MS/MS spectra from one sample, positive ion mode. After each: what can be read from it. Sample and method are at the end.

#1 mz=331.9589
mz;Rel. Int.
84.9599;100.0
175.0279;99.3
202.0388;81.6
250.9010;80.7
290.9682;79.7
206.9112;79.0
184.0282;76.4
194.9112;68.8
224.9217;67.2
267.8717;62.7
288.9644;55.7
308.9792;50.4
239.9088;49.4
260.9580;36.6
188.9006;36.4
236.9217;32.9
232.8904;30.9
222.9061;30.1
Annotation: Likely inorganic or metal-containing ion. Confidence 0.65. Energy setting: 30.

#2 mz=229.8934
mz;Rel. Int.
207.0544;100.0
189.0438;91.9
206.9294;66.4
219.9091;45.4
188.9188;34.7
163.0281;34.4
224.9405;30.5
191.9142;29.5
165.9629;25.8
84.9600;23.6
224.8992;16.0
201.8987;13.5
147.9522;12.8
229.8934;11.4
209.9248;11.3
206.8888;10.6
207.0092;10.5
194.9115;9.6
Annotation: Likely inorganic or metal-containing ion. Confidence 0.80. Energy setting: 15.

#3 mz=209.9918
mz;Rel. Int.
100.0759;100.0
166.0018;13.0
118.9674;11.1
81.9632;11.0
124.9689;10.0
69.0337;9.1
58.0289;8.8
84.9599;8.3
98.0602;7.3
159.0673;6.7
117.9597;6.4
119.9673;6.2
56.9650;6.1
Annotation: Neutral losses: CO2 to 166.0018. Small ions: 58.0289 C2H4NO+. Energy setting: 50.

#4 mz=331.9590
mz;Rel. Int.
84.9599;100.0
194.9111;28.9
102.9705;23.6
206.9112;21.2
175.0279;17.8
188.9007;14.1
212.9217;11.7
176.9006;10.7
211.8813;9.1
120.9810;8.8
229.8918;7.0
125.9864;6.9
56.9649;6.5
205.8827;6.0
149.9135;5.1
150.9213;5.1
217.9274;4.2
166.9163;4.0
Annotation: Likely inorganic or metal-containing ion. This scan alone may not settle the call. Confidence 0.78. Energy setting: 50.

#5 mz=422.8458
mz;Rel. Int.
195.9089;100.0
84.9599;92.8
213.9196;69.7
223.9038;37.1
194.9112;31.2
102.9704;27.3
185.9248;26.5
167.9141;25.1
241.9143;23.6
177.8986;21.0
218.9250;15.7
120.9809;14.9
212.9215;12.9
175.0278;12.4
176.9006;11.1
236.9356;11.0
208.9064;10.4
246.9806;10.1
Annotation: Likely inorganic or metal-containing ion. Confidence 0.80. Energy setting: 50.

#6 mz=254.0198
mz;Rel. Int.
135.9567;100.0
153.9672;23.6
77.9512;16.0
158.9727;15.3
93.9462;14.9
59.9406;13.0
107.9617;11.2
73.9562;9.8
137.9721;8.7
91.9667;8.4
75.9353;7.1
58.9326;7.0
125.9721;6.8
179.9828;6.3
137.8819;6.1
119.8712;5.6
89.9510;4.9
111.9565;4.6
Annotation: Likely inorganic or metal-containing ion. Confidence 0.80. Energy setting: 60.

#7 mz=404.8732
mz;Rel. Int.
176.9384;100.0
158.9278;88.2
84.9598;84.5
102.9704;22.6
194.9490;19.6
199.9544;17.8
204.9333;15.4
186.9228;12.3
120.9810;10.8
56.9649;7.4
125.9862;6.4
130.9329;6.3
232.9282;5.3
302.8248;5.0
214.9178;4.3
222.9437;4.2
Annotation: Likely inorganic or metal-containing ion. Confidence 0.80. Energy setting: 60.

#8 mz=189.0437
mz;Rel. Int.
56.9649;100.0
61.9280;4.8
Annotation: Likely calcium adduct ion: CaC6H13O4+. Confidence 0.55. Energy setting: 80.

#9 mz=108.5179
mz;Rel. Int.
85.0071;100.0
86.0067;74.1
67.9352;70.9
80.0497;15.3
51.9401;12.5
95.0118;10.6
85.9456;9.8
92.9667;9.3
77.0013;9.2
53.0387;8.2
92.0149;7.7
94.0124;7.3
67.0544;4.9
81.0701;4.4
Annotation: Unassigned. Energy setting: 20.

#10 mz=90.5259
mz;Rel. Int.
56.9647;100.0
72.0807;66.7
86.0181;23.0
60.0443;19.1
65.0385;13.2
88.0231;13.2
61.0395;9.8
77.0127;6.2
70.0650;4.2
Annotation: Not annotated. Energy setting: 25.

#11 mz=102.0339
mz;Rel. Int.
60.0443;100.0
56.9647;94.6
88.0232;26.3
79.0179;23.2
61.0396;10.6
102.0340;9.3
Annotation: No annotation. Energy setting: 25.

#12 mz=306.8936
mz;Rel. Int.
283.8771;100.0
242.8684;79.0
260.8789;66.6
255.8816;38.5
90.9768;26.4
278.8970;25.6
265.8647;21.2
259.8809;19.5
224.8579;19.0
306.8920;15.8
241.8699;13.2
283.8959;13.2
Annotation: Likely inorganic or metal-containing ion. Confidence 0.65. Energy setting: 15.

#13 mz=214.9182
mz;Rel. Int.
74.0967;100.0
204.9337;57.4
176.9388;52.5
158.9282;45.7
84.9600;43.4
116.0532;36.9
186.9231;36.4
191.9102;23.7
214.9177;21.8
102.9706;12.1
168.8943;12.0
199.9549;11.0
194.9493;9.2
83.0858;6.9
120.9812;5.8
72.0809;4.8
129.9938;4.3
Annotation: Neutral losses: CO to 186.9231. Energy setting: 20.

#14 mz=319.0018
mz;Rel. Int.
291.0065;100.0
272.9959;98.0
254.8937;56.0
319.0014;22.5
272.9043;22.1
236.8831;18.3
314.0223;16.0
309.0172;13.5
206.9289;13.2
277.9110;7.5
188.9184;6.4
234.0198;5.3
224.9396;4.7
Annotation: Likely inorganic or metal-containing ion. This scan alone may not settle the call. Confidence 0.78. Energy setting: 15.

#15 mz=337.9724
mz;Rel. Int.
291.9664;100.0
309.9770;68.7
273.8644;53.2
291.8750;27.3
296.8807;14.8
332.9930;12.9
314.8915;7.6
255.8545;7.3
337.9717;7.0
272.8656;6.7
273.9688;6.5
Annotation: Likely inorganic or metal-containing ion. This scan alone may not settle the call. Confidence 0.78. Energy setting: 15.

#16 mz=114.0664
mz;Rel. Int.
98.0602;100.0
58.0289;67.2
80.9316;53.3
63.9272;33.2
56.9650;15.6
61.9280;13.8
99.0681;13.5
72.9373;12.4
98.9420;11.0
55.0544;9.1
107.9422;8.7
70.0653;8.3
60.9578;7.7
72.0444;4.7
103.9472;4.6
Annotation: The ion is C4H8N3O+. This scan alone may not settle the call. Some main peaks are unassigned, so the spectrum may be mixed. Energy setting: 60.

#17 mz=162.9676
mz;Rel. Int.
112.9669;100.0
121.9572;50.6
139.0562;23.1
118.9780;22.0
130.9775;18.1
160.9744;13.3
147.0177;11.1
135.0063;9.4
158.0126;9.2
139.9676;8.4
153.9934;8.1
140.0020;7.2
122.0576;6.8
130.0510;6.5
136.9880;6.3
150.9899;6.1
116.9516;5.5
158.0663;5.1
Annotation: Likely inorganic or metal-containing ion. Confidence 0.80. Energy setting: 10.

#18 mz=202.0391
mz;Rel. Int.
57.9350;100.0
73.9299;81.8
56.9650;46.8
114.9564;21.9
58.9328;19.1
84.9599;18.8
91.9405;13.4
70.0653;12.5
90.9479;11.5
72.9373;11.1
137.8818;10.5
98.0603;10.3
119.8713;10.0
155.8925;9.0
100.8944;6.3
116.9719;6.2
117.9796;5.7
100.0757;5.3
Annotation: Likely inorganic or metal-containing ion. Confidence 0.80. Energy setting: 60.

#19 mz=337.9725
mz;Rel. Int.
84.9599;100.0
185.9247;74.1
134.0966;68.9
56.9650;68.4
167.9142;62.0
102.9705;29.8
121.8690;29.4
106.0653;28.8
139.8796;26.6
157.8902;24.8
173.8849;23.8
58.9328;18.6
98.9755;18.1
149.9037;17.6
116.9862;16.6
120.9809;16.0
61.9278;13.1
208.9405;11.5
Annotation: Likely inorganic or metal-containing ion. Confidence 0.65. Energy setting: 80.

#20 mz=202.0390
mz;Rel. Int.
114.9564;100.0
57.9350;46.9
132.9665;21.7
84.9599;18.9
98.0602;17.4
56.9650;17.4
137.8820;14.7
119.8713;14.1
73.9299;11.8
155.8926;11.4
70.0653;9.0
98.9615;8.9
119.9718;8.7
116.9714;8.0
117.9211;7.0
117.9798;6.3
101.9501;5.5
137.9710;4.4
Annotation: Likely inorganic or metal-containing ion. Confidence 0.80. Energy setting: 40.

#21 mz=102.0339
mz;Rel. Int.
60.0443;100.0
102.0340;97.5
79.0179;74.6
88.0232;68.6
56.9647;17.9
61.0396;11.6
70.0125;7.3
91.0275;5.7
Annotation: Unassigned. Energy setting: 10.

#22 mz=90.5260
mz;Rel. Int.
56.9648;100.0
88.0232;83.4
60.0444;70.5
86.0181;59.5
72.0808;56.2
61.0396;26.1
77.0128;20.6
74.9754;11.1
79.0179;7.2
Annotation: Unknown. Energy setting: 10.

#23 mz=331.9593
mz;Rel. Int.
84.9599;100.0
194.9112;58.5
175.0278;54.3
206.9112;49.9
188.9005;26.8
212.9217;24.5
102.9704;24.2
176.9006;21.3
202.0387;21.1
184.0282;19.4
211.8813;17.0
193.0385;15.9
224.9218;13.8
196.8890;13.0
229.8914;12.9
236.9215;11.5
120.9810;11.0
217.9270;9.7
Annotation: Likely inorganic or metal-containing ion. This scan alone may not settle the call. Confidence 0.78. Energy setting: 40.

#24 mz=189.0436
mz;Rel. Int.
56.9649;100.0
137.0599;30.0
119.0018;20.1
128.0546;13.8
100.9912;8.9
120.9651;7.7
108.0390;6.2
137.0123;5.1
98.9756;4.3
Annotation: Likely calcium adduct ion: CaC6H13O4+. Confidence 0.55. Energy setting: 40.

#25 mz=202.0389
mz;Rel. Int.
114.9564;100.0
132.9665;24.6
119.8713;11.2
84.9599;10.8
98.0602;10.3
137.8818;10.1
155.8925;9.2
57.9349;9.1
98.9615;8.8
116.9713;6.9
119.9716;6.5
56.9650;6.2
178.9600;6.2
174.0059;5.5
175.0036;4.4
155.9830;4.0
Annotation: Likely inorganic or metal-containing ion. Confidence 0.80. Energy setting: 30.

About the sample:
Source given for the study: Homo sapiens
Study: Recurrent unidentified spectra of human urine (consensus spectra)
